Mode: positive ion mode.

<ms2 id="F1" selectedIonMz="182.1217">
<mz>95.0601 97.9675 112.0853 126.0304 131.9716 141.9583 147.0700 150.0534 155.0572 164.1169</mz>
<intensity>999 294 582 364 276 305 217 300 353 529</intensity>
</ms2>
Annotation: Unassigned. It comes off at 33 s.

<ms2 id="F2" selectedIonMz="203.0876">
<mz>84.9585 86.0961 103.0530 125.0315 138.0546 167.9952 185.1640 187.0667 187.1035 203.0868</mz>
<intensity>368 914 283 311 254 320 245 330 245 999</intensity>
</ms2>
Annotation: Small ions: 103.0530 C8H7+. It comes off at 36 s.

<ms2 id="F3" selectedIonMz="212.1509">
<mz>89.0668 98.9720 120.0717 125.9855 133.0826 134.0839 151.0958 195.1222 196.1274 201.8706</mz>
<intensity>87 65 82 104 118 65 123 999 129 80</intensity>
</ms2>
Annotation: Unassigned. It comes off at 51 s.

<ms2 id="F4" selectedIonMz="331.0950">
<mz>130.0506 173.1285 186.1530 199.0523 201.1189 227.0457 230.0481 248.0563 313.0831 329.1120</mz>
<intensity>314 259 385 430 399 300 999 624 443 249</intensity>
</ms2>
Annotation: Mass differences fit H2O to 313.0831, C5H8O4 to 199.0523. It comes off at 137 s.

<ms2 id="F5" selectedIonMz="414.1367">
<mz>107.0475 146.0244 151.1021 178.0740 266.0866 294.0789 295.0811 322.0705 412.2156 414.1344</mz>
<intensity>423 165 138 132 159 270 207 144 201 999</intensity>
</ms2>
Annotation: Unassigned. It comes off at 239 s.

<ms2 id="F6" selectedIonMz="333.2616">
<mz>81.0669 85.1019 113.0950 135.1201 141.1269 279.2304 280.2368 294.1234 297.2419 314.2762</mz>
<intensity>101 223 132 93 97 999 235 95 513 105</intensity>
<label>"" "" "C7H13O+" "" "C9H17O+" "C18H31O2+" "" "" "C18H33O3+" ""</label>
</ms2>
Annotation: Ion formula probably C18H37O5+. This scan alone may not settle the call. It comes off at 258 s.
Ranked candidates for C18H36O5 [M+H]+: Isophloionolic acid, O=C(O)CCCCCCCC(O)C(O)CCCCCCCCO, p=0.11; 9,10,12-trihydroxyoctadecanoic acid, CCCCCCC(O)CC(O)C(O)CCCCCCCC(=O)O, p=0.04; something else, p=0.85

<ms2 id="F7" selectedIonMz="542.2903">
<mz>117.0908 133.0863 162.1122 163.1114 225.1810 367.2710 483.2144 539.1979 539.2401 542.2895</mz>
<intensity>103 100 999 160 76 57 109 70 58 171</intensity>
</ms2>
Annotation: Mass differences fit C3H9N to 483.2144. Small ions: 163.1114 C11H15O+, 162.1122 C7H16NO3+, 117.0908 C6H13O2+. It comes off at 280 s.

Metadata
Organism: Homo sapiens
MS platform: maXis impact HD
Study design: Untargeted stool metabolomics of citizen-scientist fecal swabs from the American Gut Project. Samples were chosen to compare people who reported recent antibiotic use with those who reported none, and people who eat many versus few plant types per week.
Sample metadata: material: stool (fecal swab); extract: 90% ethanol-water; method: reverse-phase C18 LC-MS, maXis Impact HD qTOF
Data set: American Gut Phase 1 - Metabolomics
